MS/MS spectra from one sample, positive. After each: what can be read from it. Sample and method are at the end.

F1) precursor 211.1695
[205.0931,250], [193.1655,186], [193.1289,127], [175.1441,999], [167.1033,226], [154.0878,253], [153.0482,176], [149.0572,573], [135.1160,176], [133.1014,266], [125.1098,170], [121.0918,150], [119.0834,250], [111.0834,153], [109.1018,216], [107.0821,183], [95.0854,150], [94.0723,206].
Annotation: Ion formula C13H23O2+; adduct and structure open. Much of the strong signal is not assigned to this ion. Eluted at 4.0 min.

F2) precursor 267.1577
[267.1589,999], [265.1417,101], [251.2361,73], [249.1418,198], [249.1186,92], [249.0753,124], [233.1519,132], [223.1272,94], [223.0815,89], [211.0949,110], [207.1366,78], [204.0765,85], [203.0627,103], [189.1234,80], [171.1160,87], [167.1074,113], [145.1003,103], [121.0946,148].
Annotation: Ion formula C15H23O4+; adduct and structure open. A better scan would help confirm this. Eluted at 3.8 min.

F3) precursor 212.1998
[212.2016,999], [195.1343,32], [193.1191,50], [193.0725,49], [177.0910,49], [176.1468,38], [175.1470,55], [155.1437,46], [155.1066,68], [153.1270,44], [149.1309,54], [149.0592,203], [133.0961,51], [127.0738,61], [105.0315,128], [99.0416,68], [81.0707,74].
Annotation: Ion formula probably C13H26NO+. A better scan would help confirm this. Eluted at 4.0 min.

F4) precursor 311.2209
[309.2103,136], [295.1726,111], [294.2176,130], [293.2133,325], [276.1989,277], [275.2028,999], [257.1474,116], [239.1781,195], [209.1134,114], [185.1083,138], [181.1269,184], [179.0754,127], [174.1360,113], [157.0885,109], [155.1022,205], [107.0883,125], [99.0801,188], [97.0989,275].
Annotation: Ion C18H31O4+, likely [M+H]+ of C18H30O4; structure open. Much of the strong signal is not assigned to this ion. Eluted at 4.0 min.

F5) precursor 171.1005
[171.1011,999] [C9H15O3+ (precursor)], [153.0987,77], [135.0788,79], [129.0562,58], [125.0976,76], [115.0384,85] [C5H7O3+ (C4H8 lost)], [111.0484,102], [109.0606,61], [107.0866,298] [C8H11+ (CH2O2 + H2O lost)], [101.0219,225] [C4H5O3+ (C5H10 lost)], [99.0446,346] [C5H7O2+ (C4H8O lost)], [93.0668,136], [81.0668,77].
Annotation: Ion C9H15O3+, likely [M+H]+ of C9H14O3; structure open. A better scan would help confirm this. Eluted at 4.1 min.

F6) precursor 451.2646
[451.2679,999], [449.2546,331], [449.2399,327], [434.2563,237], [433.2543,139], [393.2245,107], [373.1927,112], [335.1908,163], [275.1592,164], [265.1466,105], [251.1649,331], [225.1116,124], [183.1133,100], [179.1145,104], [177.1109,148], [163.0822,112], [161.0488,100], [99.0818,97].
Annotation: Losses from the precursor: H2O to 433.2543. Eluted at 3.9 min.

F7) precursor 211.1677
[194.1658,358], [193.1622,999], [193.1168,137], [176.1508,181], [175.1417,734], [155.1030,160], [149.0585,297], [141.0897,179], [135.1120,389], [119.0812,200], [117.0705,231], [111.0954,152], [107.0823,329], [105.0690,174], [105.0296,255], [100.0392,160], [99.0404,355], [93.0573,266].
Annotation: Unassigned. Eluted at 3.9 min.

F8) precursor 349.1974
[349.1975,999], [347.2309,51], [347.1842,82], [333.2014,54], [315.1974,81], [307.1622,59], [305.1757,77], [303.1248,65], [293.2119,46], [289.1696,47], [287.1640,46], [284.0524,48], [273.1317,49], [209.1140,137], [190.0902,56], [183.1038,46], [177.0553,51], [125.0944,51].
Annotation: Ion formula probably C20H29O5+. A better scan would help confirm this. Eluted at 4.1 min.

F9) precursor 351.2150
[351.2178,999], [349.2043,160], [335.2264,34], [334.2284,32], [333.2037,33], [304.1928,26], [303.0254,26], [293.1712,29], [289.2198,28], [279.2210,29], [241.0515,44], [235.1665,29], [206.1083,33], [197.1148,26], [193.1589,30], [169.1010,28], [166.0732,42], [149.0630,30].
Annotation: Ion formula probably C20H31O5+. Eluted at 3.9 min.

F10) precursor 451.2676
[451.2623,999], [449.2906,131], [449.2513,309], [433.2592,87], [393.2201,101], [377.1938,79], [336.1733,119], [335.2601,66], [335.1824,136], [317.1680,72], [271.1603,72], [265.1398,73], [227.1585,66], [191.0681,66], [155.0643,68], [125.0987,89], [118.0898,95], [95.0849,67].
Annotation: Losses from the precursor: H2O to 433.2592. Eluted at 4.0 min.

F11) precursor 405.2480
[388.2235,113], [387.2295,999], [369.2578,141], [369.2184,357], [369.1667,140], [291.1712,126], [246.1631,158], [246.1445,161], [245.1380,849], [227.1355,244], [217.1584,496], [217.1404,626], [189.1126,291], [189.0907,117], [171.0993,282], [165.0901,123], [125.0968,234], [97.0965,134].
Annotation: Ion formula C20H37O8+; adduct and structure open. A better scan would help confirm this. Much of the strong signal is not assigned to this ion. Eluted at 4.1 min.

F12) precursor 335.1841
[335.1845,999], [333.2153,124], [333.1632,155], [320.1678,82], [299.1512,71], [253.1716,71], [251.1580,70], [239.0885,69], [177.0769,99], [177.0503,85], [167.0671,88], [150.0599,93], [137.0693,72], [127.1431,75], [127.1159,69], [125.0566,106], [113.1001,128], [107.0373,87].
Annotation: Ion formula probably C17H28NaO5+. A better scan would help confirm this. Eluted at 3.9 min.

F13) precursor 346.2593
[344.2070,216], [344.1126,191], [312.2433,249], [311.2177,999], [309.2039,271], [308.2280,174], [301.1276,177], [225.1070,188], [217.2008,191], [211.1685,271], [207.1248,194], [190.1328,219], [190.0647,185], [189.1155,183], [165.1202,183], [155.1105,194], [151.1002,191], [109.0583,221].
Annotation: Ion formula probably C18H36NO5+. A better scan would help confirm this. Much of the strong signal is not assigned to this ion. Eluted at 3.8 min.

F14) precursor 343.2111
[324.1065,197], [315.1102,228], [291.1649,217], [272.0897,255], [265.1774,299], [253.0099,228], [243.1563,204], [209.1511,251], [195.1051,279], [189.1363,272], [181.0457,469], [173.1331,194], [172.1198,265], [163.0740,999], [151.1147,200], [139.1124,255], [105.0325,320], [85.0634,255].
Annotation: By mass alone: 173.1331 C13H17+, 139.1124 C9H15O+. Eluted at 3.8 min.

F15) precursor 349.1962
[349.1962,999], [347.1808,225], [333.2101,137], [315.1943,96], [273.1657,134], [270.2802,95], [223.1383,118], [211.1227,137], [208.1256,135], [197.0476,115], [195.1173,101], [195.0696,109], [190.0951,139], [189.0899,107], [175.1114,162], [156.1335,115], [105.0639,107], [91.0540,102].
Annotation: Ion formula probably C18H30NaO5+. A better scan would help confirm this. Eluted at 4.0 min.

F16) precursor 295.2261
[295.2257,997], [278.2173,301], [277.2157,999] [C18H29O2+ (H2O lost)], [259.1990,117], [250.2227,59], [249.2199,82] [C17H29O+ (CH2O2 lost)], [241.1943,93] [C18H25+ (3 H2O lost)], [189.1098,145], [179.1402,54], [165.1297,84], [161.1315,122] [C12H17+], [151.1081,123], [141.1320,89], [139.0832,52], [110.1025,55], [109.0968,102], [105.0674,76], [99.0805,219] [C6H11O+].
Annotation: Ion C18H31O3+, likely [M+H]+ of C18H30O3; structure open. Eluted at 4.1 min.

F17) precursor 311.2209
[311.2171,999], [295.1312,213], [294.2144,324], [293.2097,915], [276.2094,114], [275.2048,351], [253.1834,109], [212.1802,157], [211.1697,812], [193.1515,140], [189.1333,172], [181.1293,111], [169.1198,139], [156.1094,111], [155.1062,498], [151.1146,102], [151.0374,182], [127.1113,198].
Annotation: Losses from the precursor: H2O to 293.2097. Tentative formulas, best first: C18H31O4+ 0.92. Top candidate: [M+H]+ of C18H30O4. Assuming C18H31O4+: peaks explained: 293.2097 C18H29O3+, 211.1697 C13H23O2+, 155.1062 C9H15O2+, 151.0374 C8H7O3+, 127.1113 C8H15O+. Eluted at 3.8 min.

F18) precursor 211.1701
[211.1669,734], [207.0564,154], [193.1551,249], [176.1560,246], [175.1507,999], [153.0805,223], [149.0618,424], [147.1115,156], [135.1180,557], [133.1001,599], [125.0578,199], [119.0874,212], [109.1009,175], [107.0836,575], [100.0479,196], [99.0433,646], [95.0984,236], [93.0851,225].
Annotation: By mass alone: 135.1180 C10H15+, 109.1009 C8H13+. Eluted at 3.9 min.

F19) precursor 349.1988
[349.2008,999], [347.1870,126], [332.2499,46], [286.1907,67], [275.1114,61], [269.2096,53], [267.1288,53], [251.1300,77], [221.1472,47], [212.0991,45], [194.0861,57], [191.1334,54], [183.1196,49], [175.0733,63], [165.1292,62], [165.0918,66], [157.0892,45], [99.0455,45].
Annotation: Ion formula probably C20H29O5+. A better scan would help confirm this. Eluted at 4.0 min.

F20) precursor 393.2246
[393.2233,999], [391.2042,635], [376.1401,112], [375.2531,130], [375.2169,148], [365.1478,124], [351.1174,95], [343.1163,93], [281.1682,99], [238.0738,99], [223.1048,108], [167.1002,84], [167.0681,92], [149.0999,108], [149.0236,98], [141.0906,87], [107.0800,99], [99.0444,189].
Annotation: Ion formula probably C20H34NaO6+. A better scan would help confirm this. Eluted at 3.8 min.

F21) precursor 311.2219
[311.2194,927] [C18H31O4+ (precursor)], [309.2250,273], [309.1652,145], [295.1930,177], [294.2169,138], [293.2093,999] [C18H29O3+ (H2O lost)], [291.1935,117], [275.1969,150], [249.1870,106], [212.1696,195], [211.1703,603] [C13H23O2+], [207.1342,175], [193.1569,259] [C13H21O+], [189.1234,117], [165.1267,149] [C11H17O+], [143.1086,240], [127.1118,104] [C8H15O+], [125.0945,150].
Annotation: Ion C18H31O4+, likely [M+H]+ of C18H30O4; structure open. Eluted at 3.7 min.
Structure candidates for C18H30O4 [M+H]+, most likely first: Plymuthipyranone B, CCCCCCCCCC1CC(=O)C(=C(O)CCC)C(=O)O1, p=5% | 5-hydroxy-2-(1-hydroxydodecylidene)cyclohexane-1,3-dione, CCCCCCCCCCCC(O)=C1C(=O)CC(O)CC1=O, p=5% | none of these, p=90%

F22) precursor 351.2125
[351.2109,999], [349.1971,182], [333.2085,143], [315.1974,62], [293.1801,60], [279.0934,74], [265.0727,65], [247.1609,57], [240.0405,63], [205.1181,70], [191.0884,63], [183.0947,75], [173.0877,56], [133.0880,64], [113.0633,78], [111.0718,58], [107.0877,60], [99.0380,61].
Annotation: Ion formula probably C18H32NaO5+. Another ion of the same compound would help confirm this. Eluted at 4.0 min.

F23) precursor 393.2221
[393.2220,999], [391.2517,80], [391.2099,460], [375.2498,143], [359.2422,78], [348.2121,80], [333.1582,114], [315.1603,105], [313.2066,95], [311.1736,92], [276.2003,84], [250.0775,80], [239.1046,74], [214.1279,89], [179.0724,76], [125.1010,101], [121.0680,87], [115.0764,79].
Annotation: Ion formula probably C20H34NaO6+. A better scan would help confirm this. Eluted at 3.7 min.

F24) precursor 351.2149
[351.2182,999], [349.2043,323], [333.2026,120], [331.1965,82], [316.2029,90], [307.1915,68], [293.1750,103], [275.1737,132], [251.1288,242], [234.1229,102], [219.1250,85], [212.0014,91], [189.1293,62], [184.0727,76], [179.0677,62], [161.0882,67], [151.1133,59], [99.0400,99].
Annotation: Ion formula probably C20H31O5+. Eluted at 3.9 min.

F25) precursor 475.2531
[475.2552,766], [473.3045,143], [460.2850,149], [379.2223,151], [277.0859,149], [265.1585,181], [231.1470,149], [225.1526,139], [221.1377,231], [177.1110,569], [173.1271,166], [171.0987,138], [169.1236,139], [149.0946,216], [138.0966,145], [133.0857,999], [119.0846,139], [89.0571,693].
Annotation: Not annotated. Eluted at 3.8 min.

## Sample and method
Organism: Homo sapiens
Instrument: maXis
Preparation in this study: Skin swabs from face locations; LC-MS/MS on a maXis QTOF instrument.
Sample: material: facial skin swab; treatment: Colgate facial cleanser; time: day 1, 0 hours after first use
Study: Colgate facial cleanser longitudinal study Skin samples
Tags: Facial cleanser, skin, temporal
